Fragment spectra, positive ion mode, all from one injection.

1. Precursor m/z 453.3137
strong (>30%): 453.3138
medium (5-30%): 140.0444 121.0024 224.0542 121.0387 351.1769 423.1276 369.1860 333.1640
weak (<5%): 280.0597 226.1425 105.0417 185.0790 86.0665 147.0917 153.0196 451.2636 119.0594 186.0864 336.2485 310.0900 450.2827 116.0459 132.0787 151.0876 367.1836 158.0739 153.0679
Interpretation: Small ions: 147.0917 C9H11N2+. Elutes at 262 s.

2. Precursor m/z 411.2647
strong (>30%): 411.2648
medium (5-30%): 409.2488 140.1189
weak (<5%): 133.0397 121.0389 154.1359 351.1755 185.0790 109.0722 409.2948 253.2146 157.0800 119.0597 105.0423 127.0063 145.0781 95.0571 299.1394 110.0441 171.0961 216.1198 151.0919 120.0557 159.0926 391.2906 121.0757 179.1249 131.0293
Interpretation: Tentative composition C25H35N2O3+. Elutes at 264 s.

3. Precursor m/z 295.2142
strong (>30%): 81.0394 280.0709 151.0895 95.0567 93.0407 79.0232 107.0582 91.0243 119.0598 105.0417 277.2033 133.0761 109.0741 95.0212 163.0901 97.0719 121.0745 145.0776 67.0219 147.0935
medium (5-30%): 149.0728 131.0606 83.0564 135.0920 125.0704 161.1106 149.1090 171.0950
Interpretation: Losses from the precursor: H2O to 277.2033. Small ions: 133.0761 C8H9N2+, 131.0606 C8H7N2+, 119.0598 C7H7N2+. Elutes at 270 s.

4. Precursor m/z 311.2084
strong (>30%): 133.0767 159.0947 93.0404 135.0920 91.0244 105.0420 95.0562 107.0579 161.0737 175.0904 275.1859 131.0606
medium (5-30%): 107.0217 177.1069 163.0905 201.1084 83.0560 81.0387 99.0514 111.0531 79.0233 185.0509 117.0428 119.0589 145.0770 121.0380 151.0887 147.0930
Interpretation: Losses from the precursor: 2 H2O to 275.1859. Small ions: 135.0920 C8H11N2+, 131.0606 C8H7N2+. Elutes at 262 s.

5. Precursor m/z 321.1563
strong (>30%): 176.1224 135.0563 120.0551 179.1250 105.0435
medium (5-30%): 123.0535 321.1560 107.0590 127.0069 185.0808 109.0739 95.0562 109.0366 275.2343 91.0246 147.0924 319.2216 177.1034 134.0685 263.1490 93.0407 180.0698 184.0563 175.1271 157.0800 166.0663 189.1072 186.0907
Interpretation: Small ions: 120.0551 C6H6N3+. Elutes at 257 s.

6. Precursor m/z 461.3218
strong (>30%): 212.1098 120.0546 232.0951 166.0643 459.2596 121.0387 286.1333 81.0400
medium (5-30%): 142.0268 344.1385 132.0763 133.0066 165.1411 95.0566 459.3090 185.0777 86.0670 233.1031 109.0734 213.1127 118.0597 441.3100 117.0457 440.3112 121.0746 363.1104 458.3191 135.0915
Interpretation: Small ions: 135.0915 C8H11N2+. Elutes at 258 s.

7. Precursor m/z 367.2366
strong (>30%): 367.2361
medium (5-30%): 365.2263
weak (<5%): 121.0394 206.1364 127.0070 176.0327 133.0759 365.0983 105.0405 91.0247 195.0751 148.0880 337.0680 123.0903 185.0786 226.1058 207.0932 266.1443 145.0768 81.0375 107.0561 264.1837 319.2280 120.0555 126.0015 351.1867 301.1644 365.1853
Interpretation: Small ions: 133.0759 C8H9N2+, 120.0555 C6H6N3+. Elutes at 255 s.

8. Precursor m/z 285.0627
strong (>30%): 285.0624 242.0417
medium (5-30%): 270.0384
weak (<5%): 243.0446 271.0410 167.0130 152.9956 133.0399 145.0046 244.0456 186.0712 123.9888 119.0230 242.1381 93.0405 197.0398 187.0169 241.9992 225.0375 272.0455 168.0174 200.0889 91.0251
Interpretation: Candidate ion formulas, none certain: C10H13ClF3N2O2+ 0.35; C12H13O8+ 0.13. Elutes at 254 s.

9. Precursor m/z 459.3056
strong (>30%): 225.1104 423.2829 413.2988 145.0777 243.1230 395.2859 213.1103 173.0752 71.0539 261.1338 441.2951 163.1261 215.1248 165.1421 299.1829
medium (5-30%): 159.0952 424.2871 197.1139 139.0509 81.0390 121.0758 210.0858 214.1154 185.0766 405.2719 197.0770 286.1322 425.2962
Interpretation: Losses from the precursor: H2O to 441.2951, 2 H2O to 423.2829, CH2O2 to 413.2988, 3 H2O to 405.2719. Small ions: 121.0758 C7H9N2+. Elutes at 267 s.

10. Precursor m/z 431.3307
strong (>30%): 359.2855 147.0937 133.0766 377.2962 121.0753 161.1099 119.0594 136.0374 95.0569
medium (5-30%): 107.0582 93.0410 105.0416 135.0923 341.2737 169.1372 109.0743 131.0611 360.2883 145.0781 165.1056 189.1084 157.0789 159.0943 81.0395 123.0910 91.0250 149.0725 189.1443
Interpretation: Small ions: 123.0910 C7H11N2+, 121.0753 C7H9N2+. Elutes at 260 s.

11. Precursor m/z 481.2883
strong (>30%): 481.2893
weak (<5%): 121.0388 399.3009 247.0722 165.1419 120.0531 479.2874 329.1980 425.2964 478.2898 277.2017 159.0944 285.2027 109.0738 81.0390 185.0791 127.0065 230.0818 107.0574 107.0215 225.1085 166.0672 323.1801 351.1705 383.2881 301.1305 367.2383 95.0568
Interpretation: Unassigned. Elutes at 267 s.

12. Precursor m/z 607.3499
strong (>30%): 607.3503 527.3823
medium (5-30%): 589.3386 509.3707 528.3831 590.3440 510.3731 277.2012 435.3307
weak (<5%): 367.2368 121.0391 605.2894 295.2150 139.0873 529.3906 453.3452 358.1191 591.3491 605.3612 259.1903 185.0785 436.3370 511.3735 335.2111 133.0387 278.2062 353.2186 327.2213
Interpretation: Losses from the precursor: H2O to 589.3386, HPO3 to 527.3823, H3PO4 to 509.3707. Small ions: 139.0873 C7H11N2O+. Candidate ion formulas, none certain: C31H53ClN2NaO6+ 0.12. Elutes at 254 s.

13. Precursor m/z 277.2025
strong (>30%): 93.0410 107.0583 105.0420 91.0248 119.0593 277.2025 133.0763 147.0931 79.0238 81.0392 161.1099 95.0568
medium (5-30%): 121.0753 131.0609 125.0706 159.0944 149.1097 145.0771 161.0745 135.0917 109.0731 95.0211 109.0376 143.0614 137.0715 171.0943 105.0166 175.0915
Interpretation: Small ions: 135.0917 C8H11N2+, 133.0763 C8H9N2+, 121.0753 C7H9N2+. Elutes at 262 s.

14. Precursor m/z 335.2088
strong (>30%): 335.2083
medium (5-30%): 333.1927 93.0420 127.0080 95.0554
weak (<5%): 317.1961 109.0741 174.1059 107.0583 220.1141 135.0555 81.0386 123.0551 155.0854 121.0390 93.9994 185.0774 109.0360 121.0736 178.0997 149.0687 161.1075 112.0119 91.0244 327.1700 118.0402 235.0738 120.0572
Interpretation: Small ions: 161.1075 C10H13N2+, 155.0854 C12H11+. Elutes at 261 s.

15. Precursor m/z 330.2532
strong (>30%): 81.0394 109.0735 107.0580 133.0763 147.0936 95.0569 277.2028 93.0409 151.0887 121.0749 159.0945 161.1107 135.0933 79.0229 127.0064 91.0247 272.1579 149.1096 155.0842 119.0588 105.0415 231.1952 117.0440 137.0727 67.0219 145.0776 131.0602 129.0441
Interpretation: Small ions: 133.0763 C8H9N2+, 131.0602 C8H7N2+, 117.0440 C7H5N2+. Elutes at 271 s.

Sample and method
Organism or sample type: Coprinellus micaceus
MS platform: impact HD
Material: mushroom fruiting body tissue
Setting: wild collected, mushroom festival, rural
Extract: methanol
Title: Mount Pisgah Mushrooms 2019 Samples
MassIVE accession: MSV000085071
